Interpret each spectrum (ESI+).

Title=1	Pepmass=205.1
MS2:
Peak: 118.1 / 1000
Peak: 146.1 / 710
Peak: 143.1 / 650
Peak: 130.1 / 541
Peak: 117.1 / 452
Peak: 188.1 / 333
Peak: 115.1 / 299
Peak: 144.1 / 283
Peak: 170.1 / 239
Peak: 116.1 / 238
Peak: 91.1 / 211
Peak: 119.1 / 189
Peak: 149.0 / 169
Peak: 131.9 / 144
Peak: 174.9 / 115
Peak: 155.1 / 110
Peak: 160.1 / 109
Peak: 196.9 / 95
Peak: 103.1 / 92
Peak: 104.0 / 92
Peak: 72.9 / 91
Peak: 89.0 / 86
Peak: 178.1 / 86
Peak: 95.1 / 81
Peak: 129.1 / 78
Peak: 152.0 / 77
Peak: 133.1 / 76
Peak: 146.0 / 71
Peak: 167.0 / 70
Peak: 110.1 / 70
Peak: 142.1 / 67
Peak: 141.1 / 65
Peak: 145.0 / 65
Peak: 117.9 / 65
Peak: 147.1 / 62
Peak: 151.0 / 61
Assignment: [M+H]+ of C11H12N2O2; best candidate, uncertain: Tryptophan, NC(Cc1c[nH]c2ccccc12)C(=O)O. Likely class: Indoles and derivatives. tR 109 s.
Chance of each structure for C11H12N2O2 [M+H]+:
Tryptophan, NC(Cc1c[nH]c2ccccc12)C(=O)O 67%
other 33%

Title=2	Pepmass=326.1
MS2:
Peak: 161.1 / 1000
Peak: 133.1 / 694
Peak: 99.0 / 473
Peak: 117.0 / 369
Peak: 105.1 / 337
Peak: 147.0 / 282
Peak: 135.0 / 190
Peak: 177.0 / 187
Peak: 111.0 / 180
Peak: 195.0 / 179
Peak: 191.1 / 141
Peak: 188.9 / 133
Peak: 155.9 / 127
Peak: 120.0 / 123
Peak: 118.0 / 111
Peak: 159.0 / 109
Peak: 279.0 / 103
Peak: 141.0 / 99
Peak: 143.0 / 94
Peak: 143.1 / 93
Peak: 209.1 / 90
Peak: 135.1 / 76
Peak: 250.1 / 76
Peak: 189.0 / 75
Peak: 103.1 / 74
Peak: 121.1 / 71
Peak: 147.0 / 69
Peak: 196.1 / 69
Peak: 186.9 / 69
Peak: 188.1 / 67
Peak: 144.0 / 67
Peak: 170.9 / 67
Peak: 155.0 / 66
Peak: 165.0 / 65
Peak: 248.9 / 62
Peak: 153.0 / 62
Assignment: Ion C14H16NO8+, likely [M+H]+ of C14H15NO8; structure open. Likely class: Carboxylic acids and derivatives. This scan alone may not settle the call. tR 112 s.
Chance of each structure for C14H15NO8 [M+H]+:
Cc1c(O)c(O)c(O)c2c1C(=O)N(C(CCC(=O)O)C(=O)O)C2 (in silico) 16%
other 84%

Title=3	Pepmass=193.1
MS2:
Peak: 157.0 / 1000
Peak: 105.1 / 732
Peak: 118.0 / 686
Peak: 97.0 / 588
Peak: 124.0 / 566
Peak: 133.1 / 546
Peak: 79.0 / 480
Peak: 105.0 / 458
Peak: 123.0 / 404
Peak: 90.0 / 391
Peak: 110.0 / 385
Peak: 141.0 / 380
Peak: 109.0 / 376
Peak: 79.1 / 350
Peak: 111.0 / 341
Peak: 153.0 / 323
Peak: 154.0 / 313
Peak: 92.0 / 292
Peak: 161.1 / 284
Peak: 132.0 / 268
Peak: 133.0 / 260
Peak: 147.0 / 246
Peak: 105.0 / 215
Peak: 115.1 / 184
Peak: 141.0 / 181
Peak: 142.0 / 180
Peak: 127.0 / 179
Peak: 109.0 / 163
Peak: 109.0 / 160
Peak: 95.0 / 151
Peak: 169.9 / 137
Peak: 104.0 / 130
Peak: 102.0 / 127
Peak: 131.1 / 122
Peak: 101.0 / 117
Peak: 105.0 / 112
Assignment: Best ion formula, uncertain: C11H13O3+. tR 115 s.

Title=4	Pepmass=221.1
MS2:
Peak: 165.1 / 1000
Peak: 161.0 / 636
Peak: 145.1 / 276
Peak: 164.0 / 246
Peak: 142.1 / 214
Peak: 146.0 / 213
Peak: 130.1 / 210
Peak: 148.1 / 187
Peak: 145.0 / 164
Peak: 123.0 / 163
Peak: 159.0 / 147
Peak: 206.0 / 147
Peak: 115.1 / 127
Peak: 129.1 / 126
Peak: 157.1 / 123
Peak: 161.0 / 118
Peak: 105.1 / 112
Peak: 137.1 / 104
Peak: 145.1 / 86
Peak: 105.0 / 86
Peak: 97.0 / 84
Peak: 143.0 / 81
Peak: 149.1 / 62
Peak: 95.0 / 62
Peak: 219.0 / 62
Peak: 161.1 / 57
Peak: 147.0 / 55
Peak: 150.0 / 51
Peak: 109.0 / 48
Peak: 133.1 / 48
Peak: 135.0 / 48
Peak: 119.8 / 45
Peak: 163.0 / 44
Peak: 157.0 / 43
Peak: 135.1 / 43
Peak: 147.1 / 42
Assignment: Best ion formula, uncertain: C13H17O3+. tR 126 s.

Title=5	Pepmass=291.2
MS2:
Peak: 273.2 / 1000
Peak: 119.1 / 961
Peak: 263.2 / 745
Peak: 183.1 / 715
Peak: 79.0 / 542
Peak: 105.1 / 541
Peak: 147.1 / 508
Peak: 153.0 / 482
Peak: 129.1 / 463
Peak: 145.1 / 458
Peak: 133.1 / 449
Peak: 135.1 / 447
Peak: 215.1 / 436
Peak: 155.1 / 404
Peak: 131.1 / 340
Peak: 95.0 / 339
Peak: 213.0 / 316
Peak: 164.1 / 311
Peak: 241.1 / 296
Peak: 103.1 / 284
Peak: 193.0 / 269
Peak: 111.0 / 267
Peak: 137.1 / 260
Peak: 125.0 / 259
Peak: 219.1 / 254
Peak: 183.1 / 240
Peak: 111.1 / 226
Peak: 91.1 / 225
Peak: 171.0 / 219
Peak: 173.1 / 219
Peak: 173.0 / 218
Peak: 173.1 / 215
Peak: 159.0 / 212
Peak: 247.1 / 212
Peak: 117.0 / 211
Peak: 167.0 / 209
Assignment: Ion formula C18H27O3+; adduct and structure open. This scan alone may not settle the call. tR 180 s.

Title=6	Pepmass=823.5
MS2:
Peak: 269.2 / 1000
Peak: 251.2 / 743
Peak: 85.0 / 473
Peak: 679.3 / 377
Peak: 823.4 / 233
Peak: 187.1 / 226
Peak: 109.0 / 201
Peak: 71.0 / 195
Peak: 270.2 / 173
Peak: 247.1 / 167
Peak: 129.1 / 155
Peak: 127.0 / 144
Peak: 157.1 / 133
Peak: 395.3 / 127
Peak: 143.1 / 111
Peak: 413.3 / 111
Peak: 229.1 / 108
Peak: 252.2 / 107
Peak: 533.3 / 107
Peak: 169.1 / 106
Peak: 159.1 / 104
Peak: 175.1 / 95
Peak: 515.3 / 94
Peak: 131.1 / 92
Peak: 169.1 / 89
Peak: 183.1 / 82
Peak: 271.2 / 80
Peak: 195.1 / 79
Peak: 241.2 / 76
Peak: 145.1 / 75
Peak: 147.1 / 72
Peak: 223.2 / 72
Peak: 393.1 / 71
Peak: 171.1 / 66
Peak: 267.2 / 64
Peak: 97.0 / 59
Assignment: Best ion formula, uncertain: C43H67O15+. tR 224 s.

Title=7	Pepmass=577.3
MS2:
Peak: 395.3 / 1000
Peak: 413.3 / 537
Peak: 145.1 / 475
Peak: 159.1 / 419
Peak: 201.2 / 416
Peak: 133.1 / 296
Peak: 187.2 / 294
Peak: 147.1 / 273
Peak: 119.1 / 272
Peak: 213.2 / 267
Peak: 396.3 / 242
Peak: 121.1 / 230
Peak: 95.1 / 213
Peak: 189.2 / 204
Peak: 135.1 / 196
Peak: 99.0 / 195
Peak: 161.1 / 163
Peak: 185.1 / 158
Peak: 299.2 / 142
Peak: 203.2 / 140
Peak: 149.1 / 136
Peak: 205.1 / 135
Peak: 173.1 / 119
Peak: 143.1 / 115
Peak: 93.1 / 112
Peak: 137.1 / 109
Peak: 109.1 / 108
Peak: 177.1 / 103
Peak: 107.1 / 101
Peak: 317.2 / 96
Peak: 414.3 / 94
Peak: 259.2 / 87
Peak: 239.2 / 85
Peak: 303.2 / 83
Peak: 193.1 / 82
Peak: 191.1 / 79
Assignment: Best ion formula, uncertain: C32H49O9+. tR 231 s.

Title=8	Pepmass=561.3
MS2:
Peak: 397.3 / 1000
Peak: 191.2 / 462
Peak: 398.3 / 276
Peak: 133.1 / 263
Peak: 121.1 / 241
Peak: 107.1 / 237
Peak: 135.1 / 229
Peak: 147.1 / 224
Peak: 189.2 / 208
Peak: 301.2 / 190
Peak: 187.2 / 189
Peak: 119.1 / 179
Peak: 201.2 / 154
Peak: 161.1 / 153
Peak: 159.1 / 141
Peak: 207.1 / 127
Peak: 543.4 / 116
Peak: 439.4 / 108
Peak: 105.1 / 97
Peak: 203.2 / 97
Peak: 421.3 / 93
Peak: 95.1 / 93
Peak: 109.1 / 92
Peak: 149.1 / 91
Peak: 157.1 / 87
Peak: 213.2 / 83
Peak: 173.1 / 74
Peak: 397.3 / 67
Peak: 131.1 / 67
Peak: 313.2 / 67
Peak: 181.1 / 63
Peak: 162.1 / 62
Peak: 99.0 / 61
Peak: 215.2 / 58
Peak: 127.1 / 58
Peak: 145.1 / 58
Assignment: [M+H]+ of C32H48O8; probably CC(=O)OC1CC2C3(C)CCC(OC(=O)CC(=O)O)C(C)(C)C3CCC2(C)C2(C)CCC(C3(C)CCC(=O)O3)C12 or a near isomer. Likely class: Prenol lipids. tR 245 s.
Chance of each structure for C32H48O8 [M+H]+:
CC(=O)OC1CC2C3(C)CCC(OC(=O)CC(=O)O)C(C)(C)C3CCC2(C)C2(C)CCC(C3(C)CCC(=O)O3)C12 43%
other 57%

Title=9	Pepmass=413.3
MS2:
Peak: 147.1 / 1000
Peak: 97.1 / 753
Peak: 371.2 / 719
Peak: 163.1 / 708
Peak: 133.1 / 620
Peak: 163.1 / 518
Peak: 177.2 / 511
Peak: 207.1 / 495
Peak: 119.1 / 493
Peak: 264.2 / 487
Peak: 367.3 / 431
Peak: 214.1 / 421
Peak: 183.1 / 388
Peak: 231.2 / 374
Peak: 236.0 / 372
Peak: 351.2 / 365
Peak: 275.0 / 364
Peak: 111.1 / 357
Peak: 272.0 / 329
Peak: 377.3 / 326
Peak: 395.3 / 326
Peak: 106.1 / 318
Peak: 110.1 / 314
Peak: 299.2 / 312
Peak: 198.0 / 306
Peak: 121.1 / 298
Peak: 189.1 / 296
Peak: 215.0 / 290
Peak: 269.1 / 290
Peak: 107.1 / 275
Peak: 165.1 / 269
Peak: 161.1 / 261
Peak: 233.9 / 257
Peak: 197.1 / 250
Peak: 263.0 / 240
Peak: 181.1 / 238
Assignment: Best ion formula, uncertain: C27H41O3+. This scan alone may not settle the call. tR 247 s.

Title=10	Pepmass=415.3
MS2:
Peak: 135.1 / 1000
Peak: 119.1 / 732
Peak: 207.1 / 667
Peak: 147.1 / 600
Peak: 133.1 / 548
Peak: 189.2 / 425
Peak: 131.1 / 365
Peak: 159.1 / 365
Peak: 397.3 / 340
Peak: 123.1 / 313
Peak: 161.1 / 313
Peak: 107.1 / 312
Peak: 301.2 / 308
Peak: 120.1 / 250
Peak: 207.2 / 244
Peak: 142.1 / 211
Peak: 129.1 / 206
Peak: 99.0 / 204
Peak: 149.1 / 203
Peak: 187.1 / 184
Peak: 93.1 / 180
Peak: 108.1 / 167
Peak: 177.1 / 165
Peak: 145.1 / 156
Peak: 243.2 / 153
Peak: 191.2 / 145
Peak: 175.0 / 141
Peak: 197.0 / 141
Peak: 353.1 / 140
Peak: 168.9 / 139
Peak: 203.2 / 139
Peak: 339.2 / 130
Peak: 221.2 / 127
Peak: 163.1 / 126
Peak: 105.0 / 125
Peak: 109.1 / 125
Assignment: Best ion formula, uncertain: C27H43O3+. tR 249 s.

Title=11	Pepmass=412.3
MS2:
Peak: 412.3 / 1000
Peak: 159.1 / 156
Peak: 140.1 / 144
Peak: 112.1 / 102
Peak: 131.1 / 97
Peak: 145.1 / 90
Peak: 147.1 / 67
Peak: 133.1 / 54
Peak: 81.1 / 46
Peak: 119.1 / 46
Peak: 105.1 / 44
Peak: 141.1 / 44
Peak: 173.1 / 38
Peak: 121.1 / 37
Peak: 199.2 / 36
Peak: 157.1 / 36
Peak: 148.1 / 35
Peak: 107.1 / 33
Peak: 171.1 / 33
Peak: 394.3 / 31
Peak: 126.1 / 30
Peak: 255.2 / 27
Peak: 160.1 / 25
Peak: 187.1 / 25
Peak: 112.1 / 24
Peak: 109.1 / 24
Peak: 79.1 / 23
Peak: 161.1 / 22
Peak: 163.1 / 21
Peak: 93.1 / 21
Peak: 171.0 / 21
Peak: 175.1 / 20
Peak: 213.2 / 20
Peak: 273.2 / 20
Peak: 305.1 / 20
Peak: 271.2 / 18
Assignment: Best ion formula, uncertain: C27H42NO2+. tR 256 s.

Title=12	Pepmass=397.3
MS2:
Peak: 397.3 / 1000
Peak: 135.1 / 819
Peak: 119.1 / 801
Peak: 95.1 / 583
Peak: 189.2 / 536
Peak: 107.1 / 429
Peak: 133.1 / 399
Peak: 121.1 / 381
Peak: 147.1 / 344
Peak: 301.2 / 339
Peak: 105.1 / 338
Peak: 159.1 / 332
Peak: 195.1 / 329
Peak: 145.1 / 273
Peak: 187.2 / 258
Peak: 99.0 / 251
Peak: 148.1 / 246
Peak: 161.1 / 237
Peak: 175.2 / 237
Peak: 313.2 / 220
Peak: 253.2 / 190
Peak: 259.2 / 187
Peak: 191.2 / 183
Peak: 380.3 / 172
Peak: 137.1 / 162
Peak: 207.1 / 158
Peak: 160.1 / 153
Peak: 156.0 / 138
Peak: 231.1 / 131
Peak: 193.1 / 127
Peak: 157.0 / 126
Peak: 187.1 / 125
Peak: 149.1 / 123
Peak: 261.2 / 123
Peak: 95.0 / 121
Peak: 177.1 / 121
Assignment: Best ion formula, uncertain: C27H41O2+. This scan alone may not settle the call. tR 262 s.

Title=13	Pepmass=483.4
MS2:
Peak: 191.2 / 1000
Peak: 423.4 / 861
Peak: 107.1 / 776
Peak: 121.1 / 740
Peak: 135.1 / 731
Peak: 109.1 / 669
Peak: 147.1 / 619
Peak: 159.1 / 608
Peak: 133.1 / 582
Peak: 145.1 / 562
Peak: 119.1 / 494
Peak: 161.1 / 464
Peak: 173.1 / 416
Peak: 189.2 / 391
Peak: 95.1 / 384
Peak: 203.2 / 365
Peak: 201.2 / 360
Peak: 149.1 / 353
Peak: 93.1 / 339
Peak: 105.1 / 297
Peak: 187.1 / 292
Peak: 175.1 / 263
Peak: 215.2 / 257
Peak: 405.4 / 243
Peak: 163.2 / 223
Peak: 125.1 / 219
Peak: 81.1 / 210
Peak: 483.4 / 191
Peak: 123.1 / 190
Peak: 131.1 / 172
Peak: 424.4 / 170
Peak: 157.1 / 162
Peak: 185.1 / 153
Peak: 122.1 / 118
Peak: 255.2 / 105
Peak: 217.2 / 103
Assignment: Ion C32H51O3+, likely [M+H]+ of C32H50O3; structure open. tR 272 s.

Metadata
Instrument: Maxis II HD Bruker q-TOF
Preparation in this study: Pooled natural product standards from 96-well plates; single LC method for both polarities; Maxis II HD Bruker q-TOF, positive ESI, data-dependent MS/MS.
Run type: standard
Project: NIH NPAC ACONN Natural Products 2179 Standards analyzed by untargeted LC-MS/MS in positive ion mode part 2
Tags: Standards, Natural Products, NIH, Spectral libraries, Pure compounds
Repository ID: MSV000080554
